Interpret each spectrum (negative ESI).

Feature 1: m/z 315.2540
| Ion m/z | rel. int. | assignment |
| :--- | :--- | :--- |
| 72.9930 | 157 | C2HO3- |
| 75.0086 | 28 | C2H3O3- |
| 315.2544 | 999 | precursor |
ID: Ion formula probably C18H35O4-. Estimated probability 0.64.

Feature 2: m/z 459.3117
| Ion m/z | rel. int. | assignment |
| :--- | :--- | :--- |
| 341.2853 | 34 | C24H37O- |
| 415.3227 | 82 | C27H43O3- (CO2 lost) |
| 459.3128 | 999 | precursor |
ID: Ion C28H43O5-, likely [M-H]- of C28H44O5; structure open. A better scan would help confirm this. Estimated probability 0.74.

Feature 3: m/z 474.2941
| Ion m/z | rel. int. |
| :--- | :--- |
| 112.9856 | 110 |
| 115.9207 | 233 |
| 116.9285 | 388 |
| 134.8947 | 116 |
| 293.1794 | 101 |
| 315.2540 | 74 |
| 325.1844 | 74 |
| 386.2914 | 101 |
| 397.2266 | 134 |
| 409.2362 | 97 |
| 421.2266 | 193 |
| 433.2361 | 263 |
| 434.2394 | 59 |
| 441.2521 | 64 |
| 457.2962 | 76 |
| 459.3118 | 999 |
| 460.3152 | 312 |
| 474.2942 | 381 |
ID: The ion is C28H41O6-. What was isolated is the M+1 isotope of that ion.

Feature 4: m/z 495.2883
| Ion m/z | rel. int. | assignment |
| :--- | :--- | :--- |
| 59.0135 | 130 | C2H3O2- |
| 459.3121 | 999 | C28H43O5- (HCl lost) |
| 495.2830 | 212 | precursor |
ID: Ion formula probably C28H44ClO5-. Estimated probability 0.83.

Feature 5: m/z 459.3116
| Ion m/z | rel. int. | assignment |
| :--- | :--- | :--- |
| 59.0135 | 182 | C2H3O2- |
| 60.9928 | 56 | CHO3- |
| 323.2747 | 272 | C24H35- |
| 341.2852 | 356 | C24H37O- |
| 415.3246 | 74 |  |
| 459.3128 | 999 | precursor |
ID: Ion formula probably C28H43O5-. Estimated probability 0.73.

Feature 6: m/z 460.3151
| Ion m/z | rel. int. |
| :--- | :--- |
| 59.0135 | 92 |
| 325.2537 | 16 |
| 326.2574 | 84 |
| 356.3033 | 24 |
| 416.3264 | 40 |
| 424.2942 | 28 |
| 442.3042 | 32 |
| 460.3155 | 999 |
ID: The ion is C28H43O5-. What was isolated is the M+1 isotope of that ion.

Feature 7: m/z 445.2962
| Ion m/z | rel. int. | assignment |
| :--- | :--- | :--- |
| 307.2278 | 523 | C19H31O3- |
| 441.3006 | 221 |  |
| 445.2962 | 999 | precursor |
ID: Ion formula probably C27H41O5-. Estimated probability 0.80.

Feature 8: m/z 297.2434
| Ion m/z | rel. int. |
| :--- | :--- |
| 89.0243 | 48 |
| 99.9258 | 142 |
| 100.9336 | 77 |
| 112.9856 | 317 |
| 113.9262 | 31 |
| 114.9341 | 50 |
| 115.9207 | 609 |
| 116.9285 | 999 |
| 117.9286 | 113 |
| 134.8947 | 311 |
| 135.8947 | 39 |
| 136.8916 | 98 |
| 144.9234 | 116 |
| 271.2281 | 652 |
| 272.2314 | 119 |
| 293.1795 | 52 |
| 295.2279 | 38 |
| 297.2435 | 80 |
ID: Ion formula probably C18H33O3-. Some main peaks are unassigned, so the spectrum may be mixed.
